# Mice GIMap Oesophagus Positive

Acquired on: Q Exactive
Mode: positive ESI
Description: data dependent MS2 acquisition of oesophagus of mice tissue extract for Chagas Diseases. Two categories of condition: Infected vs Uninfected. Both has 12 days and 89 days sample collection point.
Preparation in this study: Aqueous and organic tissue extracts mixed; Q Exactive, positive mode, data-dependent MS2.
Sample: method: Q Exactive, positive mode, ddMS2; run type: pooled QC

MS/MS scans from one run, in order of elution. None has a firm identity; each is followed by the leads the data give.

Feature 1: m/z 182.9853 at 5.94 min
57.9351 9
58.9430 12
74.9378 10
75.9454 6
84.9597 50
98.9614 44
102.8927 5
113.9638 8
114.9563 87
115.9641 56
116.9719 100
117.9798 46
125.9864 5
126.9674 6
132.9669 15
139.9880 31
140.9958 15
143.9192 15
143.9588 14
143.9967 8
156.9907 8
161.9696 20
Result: Likely inorganic or metal-containing ion. Estimated probability 0.80.

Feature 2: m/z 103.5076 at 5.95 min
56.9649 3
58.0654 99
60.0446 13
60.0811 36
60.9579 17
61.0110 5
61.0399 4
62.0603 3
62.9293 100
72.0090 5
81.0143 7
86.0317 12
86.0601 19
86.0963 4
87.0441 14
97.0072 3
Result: Unassigned.

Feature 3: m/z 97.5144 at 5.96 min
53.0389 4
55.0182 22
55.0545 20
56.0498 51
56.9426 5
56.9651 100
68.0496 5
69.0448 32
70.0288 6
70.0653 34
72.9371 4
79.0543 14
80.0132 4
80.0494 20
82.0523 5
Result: Unknown.
